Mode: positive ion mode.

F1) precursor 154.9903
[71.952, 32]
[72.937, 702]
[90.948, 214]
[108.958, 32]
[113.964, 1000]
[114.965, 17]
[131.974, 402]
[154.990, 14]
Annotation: Reads as inorganic or metal-containing ion. It comes off at 65 s.

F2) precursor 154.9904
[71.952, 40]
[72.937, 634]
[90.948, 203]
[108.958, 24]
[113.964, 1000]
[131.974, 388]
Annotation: Reads as inorganic or metal-containing ion. It comes off at 121 s.

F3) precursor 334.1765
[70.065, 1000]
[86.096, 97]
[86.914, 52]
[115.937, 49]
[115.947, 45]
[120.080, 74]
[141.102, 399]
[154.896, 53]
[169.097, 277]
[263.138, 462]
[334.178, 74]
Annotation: Likely Ala-Pro-Phe, CC(N)C(=O)N1CCCC1C(=O)NC(Cc1ccccc1)C(=O)O or a close isomer (C17H23N3O4, [M+H]+). Class: Polypeptides. It comes off at 134 s.
Fragment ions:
  70.065 C4H8N+
  86.096 C5H12N+
  120.080 C8H10N+
  141.102 C7H13N2O+
  169.097 C8H13N2O2+
  263.138 C14H19N2O3+ (C3H5NO lost)
  334.178 precursor
Chance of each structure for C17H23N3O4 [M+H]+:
  Ala-Pro-Phe, CC(N)C(=O)N1CCCC1C(=O)NC(Cc1ccccc1)C(=O)O 75%
  not listed 25%

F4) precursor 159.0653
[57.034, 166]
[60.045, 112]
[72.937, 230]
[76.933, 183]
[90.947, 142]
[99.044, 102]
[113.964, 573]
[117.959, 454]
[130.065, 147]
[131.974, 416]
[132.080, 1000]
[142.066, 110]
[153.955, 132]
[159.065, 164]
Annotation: Neutral losses: C2H4O2 to 99.044. Small ions: 99.044 C5H7O2+, 57.034 C3H5O+. It comes off at 54 s.

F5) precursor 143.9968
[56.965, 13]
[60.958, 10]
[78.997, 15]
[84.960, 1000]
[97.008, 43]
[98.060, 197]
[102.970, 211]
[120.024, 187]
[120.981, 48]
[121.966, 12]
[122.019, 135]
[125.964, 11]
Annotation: Reads as inorganic or metal-containing ion. This scan alone may not settle the call. It comes off at 61 s.

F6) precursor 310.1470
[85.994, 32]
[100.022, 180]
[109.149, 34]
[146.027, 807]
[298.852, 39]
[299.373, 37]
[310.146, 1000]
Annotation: Ion formula probably C16H24NO3S+. This scan alone may not settle the call. It comes off at 116 s.
Fragment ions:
  100.022 C4H6NS+
  146.027 C5H8NO2S+
  310.146 precursor
Chance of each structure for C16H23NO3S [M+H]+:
  CCC(C)(C)c1ccc(OCC2NC(C(=O)O)CS2)cc1 24%
  Cc1ccc(C(C)(C)C)c(OCC2NC(C(=O)O)CS2)c1 7%
  not listed 69%

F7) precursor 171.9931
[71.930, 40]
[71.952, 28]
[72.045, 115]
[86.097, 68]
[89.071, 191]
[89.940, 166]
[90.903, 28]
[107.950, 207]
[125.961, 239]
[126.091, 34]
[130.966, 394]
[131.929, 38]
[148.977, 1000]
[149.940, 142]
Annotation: Reads as inorganic or metal-containing ion. It comes off at 40 s.

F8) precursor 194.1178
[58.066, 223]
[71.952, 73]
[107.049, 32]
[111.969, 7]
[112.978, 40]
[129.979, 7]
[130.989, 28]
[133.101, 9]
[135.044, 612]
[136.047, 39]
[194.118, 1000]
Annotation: Ion C11H16NO2+, likely [M]+ of C11H16NO2; structure open. It comes off at 149 s.
Fragment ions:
  58.066 C3H8N+
  107.049 C7H7O+ (C4H9NO lost)
  135.044 C8H7O2+ (C3H9N lost)
  194.118 precursor
Chance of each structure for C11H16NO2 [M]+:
  (4-carboxyphenyl)methyl-trimethylazanium, C[N+](C)(C)Cc1ccc(C(=O)O)cc1 48%
  (3-carboxyphenyl)methyl-trimethylazanium, C[N+](C)(C)Cc1cccc(C(=O)O)c1 3%
  not listed 49%

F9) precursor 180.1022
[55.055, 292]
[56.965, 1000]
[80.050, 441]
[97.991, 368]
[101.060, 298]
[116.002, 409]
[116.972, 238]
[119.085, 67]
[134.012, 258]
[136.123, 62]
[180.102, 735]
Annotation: Ion formula probably C10H14NO2+. It comes off at 142 s.

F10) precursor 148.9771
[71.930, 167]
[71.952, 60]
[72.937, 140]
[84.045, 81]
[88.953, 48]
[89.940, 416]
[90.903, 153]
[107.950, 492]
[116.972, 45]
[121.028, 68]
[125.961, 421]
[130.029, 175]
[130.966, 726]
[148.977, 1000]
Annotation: Reads as inorganic or metal-containing ion. It comes off at 64 s.

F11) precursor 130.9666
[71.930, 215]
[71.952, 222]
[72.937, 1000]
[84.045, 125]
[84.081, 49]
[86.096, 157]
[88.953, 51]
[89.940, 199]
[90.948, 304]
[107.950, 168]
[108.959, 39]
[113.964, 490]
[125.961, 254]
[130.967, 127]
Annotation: Reads as inorganic or metal-containing ion. It comes off at 145 s.

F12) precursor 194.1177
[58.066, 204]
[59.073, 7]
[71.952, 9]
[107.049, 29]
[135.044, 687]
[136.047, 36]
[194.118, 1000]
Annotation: Tentatively (4-carboxyphenyl)methyl-trimethylazanium, C[N+](C)(C)Cc1ccc(C(=O)O)cc1 (C11H16NO2, [M]+). It comes off at 117 s.
Fragment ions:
  58.066 C3H8N+
  107.049 C7H7O+ (C4H9NO lost)
  135.044 C8H7O2+ (C3H9N lost)
  194.118 precursor
Chance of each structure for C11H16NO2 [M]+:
  (4-carboxyphenyl)methyl-trimethylazanium, C[N+](C)(C)Cc1ccc(C(=O)O)cc1 58%
  (3-carboxyphenyl)methyl-trimethylazanium, C[N+](C)(C)Cc1cccc(C(=O)O)c1 6%
  not listed 36%

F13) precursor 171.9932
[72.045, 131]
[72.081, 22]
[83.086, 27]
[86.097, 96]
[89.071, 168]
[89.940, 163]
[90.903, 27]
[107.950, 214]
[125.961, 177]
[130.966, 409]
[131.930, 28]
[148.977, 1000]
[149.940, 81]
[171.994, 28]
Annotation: Reads as inorganic or metal-containing ion. It comes off at 123 s.

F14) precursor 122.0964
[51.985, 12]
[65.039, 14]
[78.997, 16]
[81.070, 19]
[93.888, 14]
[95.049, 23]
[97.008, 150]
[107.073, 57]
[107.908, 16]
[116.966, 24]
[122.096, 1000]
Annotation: Ion formula probably C8H12N+. It comes off at 93 s.

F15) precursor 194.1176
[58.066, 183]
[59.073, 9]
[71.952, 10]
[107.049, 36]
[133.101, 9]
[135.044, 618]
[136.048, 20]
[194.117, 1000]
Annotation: Tentatively (4-carboxyphenyl)methyl-trimethylazanium, C[N+](C)(C)Cc1ccc(C(=O)O)cc1 (C11H16NO2, [M]+). It comes off at 97 s.
Fragment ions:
  58.066 C3H8N+
  107.049 C7H7O+ (C4H9NO lost)
  135.044 C8H7O2+ (C3H9N lost)
  194.117 precursor
Chance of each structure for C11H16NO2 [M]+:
  (4-carboxyphenyl)methyl-trimethylazanium, C[N+](C)(C)Cc1ccc(C(=O)O)cc1 58%
  (3-carboxyphenyl)methyl-trimethylazanium, C[N+](C)(C)Cc1cccc(C(=O)O)c1 6%
  not listed 36%

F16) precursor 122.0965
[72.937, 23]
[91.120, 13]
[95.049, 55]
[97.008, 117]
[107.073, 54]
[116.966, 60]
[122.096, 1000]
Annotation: Ion formula probably C8H12N+. It comes off at 119 s.

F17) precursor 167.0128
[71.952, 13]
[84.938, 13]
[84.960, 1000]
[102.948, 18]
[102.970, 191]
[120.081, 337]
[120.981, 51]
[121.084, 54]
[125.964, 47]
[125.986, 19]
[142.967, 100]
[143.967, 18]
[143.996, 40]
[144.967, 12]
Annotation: Likely calcium adduct ion: CaC5H7N2O2+. It comes off at 60 s.

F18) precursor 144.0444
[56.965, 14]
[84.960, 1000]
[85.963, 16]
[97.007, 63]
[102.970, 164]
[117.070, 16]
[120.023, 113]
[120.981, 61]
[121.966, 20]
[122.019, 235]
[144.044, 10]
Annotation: Ion formula probably C9H6NO+. Another ion of the same compound would help confirm this. Much of the strong signal is not assigned to this ion. It comes off at 91 s.

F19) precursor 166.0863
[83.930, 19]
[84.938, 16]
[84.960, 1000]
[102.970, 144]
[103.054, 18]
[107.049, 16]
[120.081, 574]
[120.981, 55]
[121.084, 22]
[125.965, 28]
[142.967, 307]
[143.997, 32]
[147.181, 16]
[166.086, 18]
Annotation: Ion formula C9H12NO2+; adduct and structure open. Much of the strong signal is not assigned to this ion. It comes off at 59 s.

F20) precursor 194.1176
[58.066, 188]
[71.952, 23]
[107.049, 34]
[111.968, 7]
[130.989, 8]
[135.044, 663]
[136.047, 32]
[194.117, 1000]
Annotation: Tentatively (4-carboxyphenyl)methyl-trimethylazanium, C[N+](C)(C)Cc1ccc(C(=O)O)cc1 (C11H16NO2, [M]+). It comes off at 76 s.
Fragment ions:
  58.066 C3H8N+
  107.049 C7H7O+ (C4H9NO lost)
  135.044 C8H7O2+ (C3H9N lost)
  194.117 precursor
Chance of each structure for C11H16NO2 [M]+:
  (4-carboxyphenyl)methyl-trimethylazanium, C[N+](C)(C)Cc1ccc(C(=O)O)cc1 58%
  (3-carboxyphenyl)methyl-trimethylazanium, C[N+](C)(C)Cc1cccc(C(=O)O)c1 6%
  not listed 36%

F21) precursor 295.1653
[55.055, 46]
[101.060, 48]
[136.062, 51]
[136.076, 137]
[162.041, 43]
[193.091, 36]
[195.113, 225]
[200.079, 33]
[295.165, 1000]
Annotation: Ion formula C15H23N2O4+; adduct and structure open. This scan alone may not settle the call. It comes off at 125 s.
Fragment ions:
  55.055 C4H7+
  101.060 C5H9O2+
  136.062 C7H8N2O+•
  136.076 C8H10NO+
  195.113 C10H15N2O2+
  200.079 C8H12N2O4+•
  295.165 precursor

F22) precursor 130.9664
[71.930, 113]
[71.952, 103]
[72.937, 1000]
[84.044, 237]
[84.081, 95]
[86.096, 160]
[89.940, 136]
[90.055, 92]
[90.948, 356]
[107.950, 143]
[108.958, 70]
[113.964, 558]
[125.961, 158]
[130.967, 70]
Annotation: Reads as inorganic or metal-containing ion. It comes off at 41 s.

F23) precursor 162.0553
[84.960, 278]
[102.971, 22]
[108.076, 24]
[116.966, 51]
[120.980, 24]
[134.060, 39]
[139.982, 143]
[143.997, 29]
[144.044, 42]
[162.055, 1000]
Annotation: Likely magnesium adduct ion: MgC3H12N3OS+. It comes off at 127 s.

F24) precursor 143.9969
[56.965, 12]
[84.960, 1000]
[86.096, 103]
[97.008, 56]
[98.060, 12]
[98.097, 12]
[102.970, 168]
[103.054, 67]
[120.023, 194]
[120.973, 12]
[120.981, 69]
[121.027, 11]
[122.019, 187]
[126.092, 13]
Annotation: Reads as inorganic or metal-containing ion. This scan alone may not settle the call. It comes off at 40 s.

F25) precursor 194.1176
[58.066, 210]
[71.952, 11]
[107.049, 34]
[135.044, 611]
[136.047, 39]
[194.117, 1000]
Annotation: Tentatively (4-carboxyphenyl)methyl-trimethylazanium, C[N+](C)(C)Cc1ccc(C(=O)O)cc1 (C11H16NO2, [M]+). It comes off at 56 s.
Fragment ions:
  58.066 C3H8N+
  107.049 C7H7O+ (C4H9NO lost)
  135.044 C8H7O2+ (C3H9N lost)
  194.117 precursor
Chance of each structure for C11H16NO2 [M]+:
  (4-carboxyphenyl)methyl-trimethylazanium, C[N+](C)(C)Cc1ccc(C(=O)O)cc1 58%
  (3-carboxyphenyl)methyl-trimethylazanium, C[N+](C)(C)Cc1cccc(C(=O)O)c1 6%
  not listed 36%

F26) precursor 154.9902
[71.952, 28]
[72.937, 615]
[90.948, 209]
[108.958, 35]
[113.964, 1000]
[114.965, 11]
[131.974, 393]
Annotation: Reads as inorganic or metal-containing ion. It comes off at 97 s.

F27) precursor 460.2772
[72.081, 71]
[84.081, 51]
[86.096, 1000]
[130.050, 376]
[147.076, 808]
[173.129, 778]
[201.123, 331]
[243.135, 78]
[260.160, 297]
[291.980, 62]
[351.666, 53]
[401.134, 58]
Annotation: Ion C20H38N5O7+, likely [M+H]+ of C20H37N5O7; structure open. It comes off at 145 s.
Fragment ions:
  72.081 C4H10N+
  84.081 C5H10N+
  86.096 C5H12N+
  130.050 C5H8NO3+
  147.076 C5H11N2O3+
  173.129 C8H17N2O2+
  201.123 C9H17N2O3+
  243.135 C11H19N2O4+
  260.160 C11H22N3O4+

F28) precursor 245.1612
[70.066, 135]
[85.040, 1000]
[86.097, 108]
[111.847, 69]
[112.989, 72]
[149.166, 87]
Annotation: Ranked ion formulas (unconfirmed): C10H21N4O3+ 0.12. Small ions: 86.097 C5H12N+, 85.040 C3H5N2O+, 70.066 C4H8N+. It comes off at 118 s.

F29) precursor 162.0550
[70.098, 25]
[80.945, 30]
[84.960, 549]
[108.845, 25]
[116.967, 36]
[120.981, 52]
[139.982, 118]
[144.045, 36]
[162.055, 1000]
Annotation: Ion formula C9H8NO2+; adduct and structure open. This scan alone may not settle the call. It comes off at 83 s.

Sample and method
Organism: Rattus
Mass spectrometer: Q Exactive
Preparation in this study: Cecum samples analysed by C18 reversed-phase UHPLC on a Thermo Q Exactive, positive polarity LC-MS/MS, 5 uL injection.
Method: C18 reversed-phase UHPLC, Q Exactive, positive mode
Material: cecum
Data set: SEED - Rat Cecum
